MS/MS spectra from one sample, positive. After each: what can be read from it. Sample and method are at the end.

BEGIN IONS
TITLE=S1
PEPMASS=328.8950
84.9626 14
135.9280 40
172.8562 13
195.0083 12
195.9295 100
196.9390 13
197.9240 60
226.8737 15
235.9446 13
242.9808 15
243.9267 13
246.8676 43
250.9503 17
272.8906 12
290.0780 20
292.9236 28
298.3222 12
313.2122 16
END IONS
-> Reads as inorganic or metal-containing ion. It comes off at 207 s.

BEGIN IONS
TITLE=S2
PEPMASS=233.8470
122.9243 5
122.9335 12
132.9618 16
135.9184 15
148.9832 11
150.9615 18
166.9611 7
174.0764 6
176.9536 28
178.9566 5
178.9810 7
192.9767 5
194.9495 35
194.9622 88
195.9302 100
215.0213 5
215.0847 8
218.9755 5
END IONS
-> Reads as inorganic or metal-containing ion. It comes off at 208 s.

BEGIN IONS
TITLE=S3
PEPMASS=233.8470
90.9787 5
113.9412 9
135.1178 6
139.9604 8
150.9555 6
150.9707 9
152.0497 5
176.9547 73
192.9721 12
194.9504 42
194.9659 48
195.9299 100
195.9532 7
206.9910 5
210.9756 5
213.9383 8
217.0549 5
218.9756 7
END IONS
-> Reads as inorganic or metal-containing ion. It comes off at 208 s.

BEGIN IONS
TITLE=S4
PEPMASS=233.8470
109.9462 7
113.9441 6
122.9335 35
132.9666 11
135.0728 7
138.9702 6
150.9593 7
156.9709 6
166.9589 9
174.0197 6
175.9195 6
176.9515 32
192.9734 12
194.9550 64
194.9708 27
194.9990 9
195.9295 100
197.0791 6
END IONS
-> Reads as inorganic or metal-containing ion. It comes off at 208 s.

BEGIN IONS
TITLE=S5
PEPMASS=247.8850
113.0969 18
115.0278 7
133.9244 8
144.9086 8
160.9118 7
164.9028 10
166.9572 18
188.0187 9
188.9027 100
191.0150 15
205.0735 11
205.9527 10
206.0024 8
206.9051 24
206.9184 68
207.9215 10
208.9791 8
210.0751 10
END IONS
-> Best ion formula, uncertain: C4HCl2KN3OS+. Much of the strong signal is not assigned to this ion. It comes off at 209 s.

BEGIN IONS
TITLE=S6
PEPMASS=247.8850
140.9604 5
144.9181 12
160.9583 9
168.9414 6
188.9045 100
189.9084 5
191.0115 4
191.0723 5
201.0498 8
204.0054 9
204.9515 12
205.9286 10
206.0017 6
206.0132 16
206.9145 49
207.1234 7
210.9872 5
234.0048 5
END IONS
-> Best ion formula, uncertain: C4HCl2KN3OS+. A better scan would help confirm this. Much of the strong signal is not assigned to this ion. It comes off at 210 s.

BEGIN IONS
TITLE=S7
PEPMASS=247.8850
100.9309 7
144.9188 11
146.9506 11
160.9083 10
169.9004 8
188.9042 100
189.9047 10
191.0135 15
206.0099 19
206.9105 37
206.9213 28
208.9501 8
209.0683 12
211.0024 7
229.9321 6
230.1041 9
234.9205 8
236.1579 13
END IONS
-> Reads as inorganic or metal-containing ion. It comes off at 210 s.

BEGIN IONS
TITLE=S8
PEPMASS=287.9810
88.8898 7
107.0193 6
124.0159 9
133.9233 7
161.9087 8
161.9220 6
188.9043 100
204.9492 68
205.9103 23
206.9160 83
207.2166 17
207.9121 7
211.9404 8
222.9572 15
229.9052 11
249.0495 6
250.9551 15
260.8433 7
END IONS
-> Reads as inorganic or metal-containing ion. It comes off at 211 s.

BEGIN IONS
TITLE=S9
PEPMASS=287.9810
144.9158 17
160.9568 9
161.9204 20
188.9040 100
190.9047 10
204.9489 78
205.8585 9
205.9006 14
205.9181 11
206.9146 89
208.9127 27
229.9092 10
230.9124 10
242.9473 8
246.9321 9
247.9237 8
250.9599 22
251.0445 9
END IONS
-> Reads as inorganic or metal-containing ion. It comes off at 212 s.

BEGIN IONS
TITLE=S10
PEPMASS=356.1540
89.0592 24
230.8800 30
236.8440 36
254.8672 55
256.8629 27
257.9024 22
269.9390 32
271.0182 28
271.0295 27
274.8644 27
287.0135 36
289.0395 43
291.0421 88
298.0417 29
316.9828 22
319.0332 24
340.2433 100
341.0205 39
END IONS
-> No annotation. It comes off at 212 s.

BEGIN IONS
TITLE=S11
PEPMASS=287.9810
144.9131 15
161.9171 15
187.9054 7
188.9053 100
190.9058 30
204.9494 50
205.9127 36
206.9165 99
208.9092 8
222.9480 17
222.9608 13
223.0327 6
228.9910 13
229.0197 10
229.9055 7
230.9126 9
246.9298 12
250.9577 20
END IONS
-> Reads as inorganic or metal-containing ion. It comes off at 213 s.

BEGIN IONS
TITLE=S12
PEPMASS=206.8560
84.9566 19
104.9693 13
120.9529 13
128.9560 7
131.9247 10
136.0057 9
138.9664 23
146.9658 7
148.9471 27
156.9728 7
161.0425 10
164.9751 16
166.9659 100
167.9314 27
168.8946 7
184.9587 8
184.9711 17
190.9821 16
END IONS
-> Reads as inorganic or metal-containing ion. It comes off at 220 s.

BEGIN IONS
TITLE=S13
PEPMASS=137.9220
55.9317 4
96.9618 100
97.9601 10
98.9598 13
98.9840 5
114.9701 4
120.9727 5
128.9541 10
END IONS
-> Reads as inorganic or metal-containing ion. It comes off at 221 s.

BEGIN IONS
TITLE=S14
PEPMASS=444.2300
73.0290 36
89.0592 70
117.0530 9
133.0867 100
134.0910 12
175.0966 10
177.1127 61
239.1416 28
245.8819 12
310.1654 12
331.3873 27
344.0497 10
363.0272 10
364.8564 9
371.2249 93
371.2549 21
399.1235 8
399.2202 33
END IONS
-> No confident match or formula. It comes off at 221 s.

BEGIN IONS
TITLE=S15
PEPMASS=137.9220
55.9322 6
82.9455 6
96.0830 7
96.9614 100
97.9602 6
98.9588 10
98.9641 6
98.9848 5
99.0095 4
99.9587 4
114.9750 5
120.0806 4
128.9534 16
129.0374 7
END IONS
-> Reads as inorganic or metal-containing ion. It comes off at 221 s.

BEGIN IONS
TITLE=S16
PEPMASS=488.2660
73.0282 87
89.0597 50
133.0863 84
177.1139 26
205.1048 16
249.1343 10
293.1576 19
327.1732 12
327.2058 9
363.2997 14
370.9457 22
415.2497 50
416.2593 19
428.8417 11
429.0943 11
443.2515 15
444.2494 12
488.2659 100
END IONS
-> Unassigned. It comes off at 224 s.

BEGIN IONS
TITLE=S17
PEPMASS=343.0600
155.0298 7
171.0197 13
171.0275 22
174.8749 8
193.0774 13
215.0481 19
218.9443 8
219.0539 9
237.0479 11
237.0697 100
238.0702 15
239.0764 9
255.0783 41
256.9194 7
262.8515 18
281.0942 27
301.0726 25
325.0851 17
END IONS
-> Best ion formula, uncertain: C16H12ClN4O3+. It comes off at 226 s.

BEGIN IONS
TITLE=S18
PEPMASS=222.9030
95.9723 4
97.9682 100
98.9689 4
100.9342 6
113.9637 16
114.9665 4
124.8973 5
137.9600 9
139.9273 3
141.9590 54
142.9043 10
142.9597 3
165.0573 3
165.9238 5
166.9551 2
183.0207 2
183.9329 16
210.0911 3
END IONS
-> Reads as inorganic or metal-containing ion. It comes off at 227 s.

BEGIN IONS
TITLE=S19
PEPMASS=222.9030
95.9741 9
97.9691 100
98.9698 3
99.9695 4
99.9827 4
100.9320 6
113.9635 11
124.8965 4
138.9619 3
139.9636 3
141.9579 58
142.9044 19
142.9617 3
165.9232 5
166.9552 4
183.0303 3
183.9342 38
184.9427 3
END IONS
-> Reads as inorganic or metal-containing ion. It comes off at 227 s.

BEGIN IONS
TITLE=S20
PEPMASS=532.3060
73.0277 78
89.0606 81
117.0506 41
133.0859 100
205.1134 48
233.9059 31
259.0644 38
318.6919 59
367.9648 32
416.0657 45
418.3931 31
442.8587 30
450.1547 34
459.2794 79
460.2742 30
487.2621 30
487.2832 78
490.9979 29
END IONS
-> Best ion formula, uncertain: C26H47NO8P+. This spectrum alone may not be enough to confirm it. It comes off at 228 s.

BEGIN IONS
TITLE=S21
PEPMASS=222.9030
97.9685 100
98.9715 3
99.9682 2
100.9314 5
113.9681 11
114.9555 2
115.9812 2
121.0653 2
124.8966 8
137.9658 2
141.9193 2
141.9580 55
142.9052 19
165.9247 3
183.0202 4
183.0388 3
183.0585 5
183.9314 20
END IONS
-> Reads as inorganic or metal-containing ion. It comes off at 228 s.

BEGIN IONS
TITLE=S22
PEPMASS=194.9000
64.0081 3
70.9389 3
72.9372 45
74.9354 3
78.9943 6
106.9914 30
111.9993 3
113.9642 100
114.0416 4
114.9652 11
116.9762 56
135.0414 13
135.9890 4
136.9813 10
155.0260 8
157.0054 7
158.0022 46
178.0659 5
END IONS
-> Reads as inorganic or metal-containing ion. It comes off at 228 s.

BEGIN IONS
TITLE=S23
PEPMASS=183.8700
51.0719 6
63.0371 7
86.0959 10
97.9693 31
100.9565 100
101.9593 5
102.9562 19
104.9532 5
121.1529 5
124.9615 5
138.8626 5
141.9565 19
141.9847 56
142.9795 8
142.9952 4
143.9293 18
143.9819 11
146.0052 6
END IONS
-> Reads as inorganic or metal-containing ion. It comes off at 231 s.

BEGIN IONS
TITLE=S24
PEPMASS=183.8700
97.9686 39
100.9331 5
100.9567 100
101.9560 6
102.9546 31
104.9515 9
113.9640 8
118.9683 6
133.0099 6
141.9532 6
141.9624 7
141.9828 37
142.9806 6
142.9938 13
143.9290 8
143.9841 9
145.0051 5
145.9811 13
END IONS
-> Reads as inorganic or metal-containing ion. It comes off at 231 s.

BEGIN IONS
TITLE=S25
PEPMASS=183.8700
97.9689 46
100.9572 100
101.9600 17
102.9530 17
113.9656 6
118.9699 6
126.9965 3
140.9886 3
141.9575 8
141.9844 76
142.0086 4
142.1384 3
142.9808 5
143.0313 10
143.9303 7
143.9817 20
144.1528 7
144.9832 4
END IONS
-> Reads as inorganic or metal-containing ion. It comes off at 231 s.

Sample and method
Study organism: Lecanicillium psalliotae
Acquired on: Xevo TQ MS
Study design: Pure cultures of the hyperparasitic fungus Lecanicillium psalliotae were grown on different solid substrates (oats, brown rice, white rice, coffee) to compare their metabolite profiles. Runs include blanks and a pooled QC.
Strain: H35
Data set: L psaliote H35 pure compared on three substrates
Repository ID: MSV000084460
